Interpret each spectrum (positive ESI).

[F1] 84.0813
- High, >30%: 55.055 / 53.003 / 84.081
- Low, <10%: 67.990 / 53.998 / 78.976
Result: Best ion formula, uncertain: C5H10N+. Confidence 0.85. Observed at 548 s.
Peaks: 55.055: C4H7+ loss of CH3N; 84.081: C5H10N+ (precursor)

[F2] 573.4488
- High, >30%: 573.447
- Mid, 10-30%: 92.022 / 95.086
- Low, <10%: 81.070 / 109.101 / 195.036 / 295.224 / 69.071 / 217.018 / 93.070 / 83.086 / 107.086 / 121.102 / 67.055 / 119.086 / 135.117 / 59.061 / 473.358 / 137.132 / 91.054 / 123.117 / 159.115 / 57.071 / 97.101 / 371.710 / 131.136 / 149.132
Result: Best ion formula, uncertain: C34H62NaO5+. This spectrum alone may not be enough to confirm it. Confidence 0.66. Observed at 534 s.
Peaks: 57.071: C4H9+; 67.055: C5H7+; 69.071: C5H9+; 81.070: C6H9+; 83.086: C6H11+; 91.054: C7H7+; 93.070: C7H9+; 95.086: C7H11+; 97.101: C7H13+; 107.086: C8H11+; 109.101: C8H13+; 119.086: C9H11+; 121.102: C9H13+; 123.117: C9H15+; 135.117: C10H15+; 137.132: C10H17+; 295.224: C16H32NaO3+; 573.447: C34H62NaO5+ (precursor)

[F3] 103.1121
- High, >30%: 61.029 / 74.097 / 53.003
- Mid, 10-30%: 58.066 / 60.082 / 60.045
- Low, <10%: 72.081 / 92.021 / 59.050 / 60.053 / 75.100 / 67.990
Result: Low-mass fragments fit 74.097 C4H12N+, 72.081 C4H10N+, 59.050 C3H7O+. Observed at 540 s.

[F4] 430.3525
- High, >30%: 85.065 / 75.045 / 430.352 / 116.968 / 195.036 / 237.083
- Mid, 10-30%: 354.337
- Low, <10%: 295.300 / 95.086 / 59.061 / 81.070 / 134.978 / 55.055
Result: Low-mass fragments fit 95.086 C7H11+, 85.065 C5H9O+, 81.070 C6H9+, 75.045 C3H7O2+. Observed at 546 s.

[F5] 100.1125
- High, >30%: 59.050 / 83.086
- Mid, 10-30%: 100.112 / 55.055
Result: Composition C6H14N+; not identified further. Confidence 0.97. Observed at 540 s.
Peaks: 55.055: C4H7+ loss of C2H7N; 83.086: C6H11+ loss of NH3; 100.112: C6H14N+ (precursor)

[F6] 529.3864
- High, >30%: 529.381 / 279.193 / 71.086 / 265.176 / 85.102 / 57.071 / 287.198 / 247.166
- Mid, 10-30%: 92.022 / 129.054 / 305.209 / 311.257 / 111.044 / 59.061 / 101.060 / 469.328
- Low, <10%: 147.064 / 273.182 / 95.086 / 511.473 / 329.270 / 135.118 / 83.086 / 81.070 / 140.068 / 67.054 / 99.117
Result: Low-mass fragments fit 111.044 C6H7O2+, 101.060 C5H9O2+, 95.086 C7H11+, 85.102 C6H13+, 83.086 C6H11+, 81.070 C6H9+, 71.086 C5H11+. Observed at 533 s.

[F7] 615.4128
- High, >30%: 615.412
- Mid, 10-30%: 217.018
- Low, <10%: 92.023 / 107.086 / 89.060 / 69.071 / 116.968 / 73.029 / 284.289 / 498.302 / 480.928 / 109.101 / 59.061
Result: Composition C37H56N2NaO4+; not identified further. Another ion of the same compound would help confirm this. Observed at 545 s.

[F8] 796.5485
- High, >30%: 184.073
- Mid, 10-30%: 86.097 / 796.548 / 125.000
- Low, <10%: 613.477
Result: Ion C44H79NO9P+, likely [M+H]+ of C44H78NO9P; structure open. Likely class: Glycerophospholipids. Confidence 0.80. Observed at 534 s.
Peaks: 86.097: C5H12N+; 125.000: C2H6O4P+; 184.073: C5H15NO4P+; 613.477: C39H66O3P+; 796.548: C44H79NO9P+ (precursor)

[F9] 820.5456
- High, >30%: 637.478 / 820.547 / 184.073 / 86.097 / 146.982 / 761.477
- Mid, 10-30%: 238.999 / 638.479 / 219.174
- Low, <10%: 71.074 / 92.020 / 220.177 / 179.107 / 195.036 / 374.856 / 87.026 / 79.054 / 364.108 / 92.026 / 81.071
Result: Ion C44H80NNaO9P+, likely [M+Na]+ of C44H80NO9P; structure open. Confidence 0.74. Observed at 538 s.
Peaks: 79.054: C6H7+; 81.071: C6H9+; 86.097: C5H12N+; 146.982: C2H5NaO4P+; 179.107: C11H15O2+; 637.478: C41H66O3P+; 761.477: C41H71NaO9P+ loss of C3H9N; 820.547: C44H80NNaO9P+ (precursor)

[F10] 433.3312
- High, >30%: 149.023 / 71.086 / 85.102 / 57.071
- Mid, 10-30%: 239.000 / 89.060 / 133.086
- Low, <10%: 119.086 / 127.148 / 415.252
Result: Ion C27H45O4+, likely [M+H]+ of C27H44O4; structure open. Likely class: Benzene and substituted derivatives. Confidence 0.90. Observed at 541 s.
Peaks: 57.071: C4H9+; 71.086: C5H11+; 85.102: C6H13+; 119.086: C9H11+; 127.148: C9H19+; 149.023: C8H5O3+
Structure candidates for C27H44O4 [M+H]+, most likely first: 0.14 CC(C)CCCCCCCOC(=O)c1ccccc1C(=O)OCCCCCCC(C)C; 0.09 2-O-decyl 1-O-nonyl benzene-1,2-dicarboxylate, CCCCCCCCCCOC(=O)c1ccccc1C(=O)OCCCCCCCCC; 0.77 something else

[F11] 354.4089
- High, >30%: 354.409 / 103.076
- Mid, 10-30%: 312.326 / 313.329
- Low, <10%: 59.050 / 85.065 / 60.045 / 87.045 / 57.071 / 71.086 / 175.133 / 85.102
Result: Low-mass fragments fit 103.076 C5H11O2+, 87.045 C4H7O2+, 85.102 C6H13+, 85.065 C5H9O+, 71.086 C5H11+. Observed at 546 s.

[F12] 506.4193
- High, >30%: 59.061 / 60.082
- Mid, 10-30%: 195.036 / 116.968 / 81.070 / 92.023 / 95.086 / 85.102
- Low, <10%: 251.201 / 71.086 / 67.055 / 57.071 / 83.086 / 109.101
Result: Best ion formula, uncertain: C31H56NO4+. This spectrum alone may not be enough to confirm it. Much of the strong signal is not assigned to this ion. Observed at 537 s.

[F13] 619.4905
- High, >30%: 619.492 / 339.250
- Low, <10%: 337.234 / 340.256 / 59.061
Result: Best ion formula, uncertain: C36H68NaO6+. A better scan would help confirm this. Observed at 536 s.

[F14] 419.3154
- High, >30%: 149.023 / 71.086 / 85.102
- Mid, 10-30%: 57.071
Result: Ion C26H43O4+, likely [M+H]+ of C26H42O4; structure open. Confidence 0.98. Observed at 541 s.
Peaks: 57.071: C4H9+; 71.086: C5H11+; 85.102: C6H13+; 149.023: C8H5O3+
Structure candidates for C26H42O4 [M+H]+, most likely first: 0.30 Diisononyl phthalate, CC(C)CCCCCCOC(=O)c1ccccc1C(=O)OCCCCCCC(C)C; 0.05 Bis(3,5,5-trimethylhexyl) phthalate, CC(CCOC(=O)c1ccccc1C(=O)OCCC(C)CC(C)(C)C)CC(C)(C)C; 0.03 bis(2,4-dimethylheptyl) benzene-1,2-dicarboxylate, CCCC(C)CC(C)COC(=O)c1ccccc1C(=O)OCC(C)CC(C)CCC; 0.62 something else

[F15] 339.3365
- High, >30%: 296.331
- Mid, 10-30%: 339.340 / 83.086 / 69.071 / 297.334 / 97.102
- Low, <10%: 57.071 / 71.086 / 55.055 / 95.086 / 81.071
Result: Composition C21H43N2O+; not identified further. Observed at 537 s.

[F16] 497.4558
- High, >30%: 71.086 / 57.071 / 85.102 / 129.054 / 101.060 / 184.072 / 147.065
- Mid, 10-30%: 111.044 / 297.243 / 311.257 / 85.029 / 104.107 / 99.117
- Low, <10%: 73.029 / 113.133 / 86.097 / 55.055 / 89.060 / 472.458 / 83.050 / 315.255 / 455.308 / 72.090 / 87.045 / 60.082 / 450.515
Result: Low-mass fragments fit 147.065 C6H11O4+, 129.054 C6H9O3+, 113.133 C8H17+, 111.044 C6H7O2+, 104.107 C5H14NO+, 101.060 C5H9O2+, 99.117 C7H15+, 89.060 C4H9O2+, 86.097 C5H12N+, 85.102 C6H13+, 85.029 C4H5O2+, 73.029 C3H5O2+, 71.086 C5H11+. Observed at 538 s.

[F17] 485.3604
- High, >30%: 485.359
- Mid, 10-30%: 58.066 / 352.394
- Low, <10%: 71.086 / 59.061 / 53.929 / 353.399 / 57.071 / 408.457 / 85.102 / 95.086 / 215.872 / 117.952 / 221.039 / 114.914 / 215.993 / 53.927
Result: Low-mass fragments fit 95.086 C7H11+, 85.102 C6H13+, 71.086 C5H11+. Observed at 533 s.

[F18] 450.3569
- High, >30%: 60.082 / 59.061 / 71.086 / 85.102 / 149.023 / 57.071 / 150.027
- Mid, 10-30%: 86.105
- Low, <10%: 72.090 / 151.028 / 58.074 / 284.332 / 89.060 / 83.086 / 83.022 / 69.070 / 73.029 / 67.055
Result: Best ion formula, uncertain: C27H48NO4+. Another ion of the same compound would help confirm this. Confidence 0.80. Observed at 544 s.
Peaks: 57.071: C4H9+; 67.055: C5H7+; 69.070: C5H9+; 71.086: C5H11+; 73.029: C3H5O2+; 83.086: C6H11+; 85.102: C6H13+; 149.023: C8H5O3+; 284.332: C19H42N+

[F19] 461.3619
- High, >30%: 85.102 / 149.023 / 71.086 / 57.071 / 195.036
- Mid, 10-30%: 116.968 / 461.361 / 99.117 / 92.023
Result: [M+H]+ of C29H48O4; a weak lead is CC(C)CCCCCCCCOC(=O)c1ccccc1C(=O)OCCCCCCCC(C)C or something close to it. Confidence 0.51. Observed at 538 s.
Peaks: 57.071: C4H9+; 71.086: C5H11+; 85.102: C6H13+; 99.117: C7H15+; 149.023: C8H5O3+; 461.361: C29H49O4+ (precursor)
Structure candidates for C29H48O4 [M+H]+, most likely first: 0.16 CC(C)CCCCCCCCOC(=O)c1ccccc1C(=O)OCCCCCCCC(C)C; 0.08 1-O-decyl 2-O-undecyl benzene-1,2-dicarboxylate, CCCCCCCCCCCOC(=O)c1ccccc1C(=O)OCCCCCCCCCC; 0.05 CC(C)CCCCCCCCCCOC(=O)c1ccccc1C(=O)OCCCCCC(C)C; 0.04 1-O-decyl 2-O-(9-methyldecyl) benzene-1,2-dicarboxylate, CCCCCCCCCCOC(=O)c1ccccc1C(=O)OCCCCCCCCC(C)C; 0.03 2-O-(8-methylnonyl) 1-O-undecyl benzene-1,2-dicarboxylate, CCCCCCCCCCCOC(=O)c1ccccc1C(=O)OCCCCCCCC(C)C; 0.64 something else

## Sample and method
Source: Homo sapiens
Acquired on: Q-Exactive MS
Study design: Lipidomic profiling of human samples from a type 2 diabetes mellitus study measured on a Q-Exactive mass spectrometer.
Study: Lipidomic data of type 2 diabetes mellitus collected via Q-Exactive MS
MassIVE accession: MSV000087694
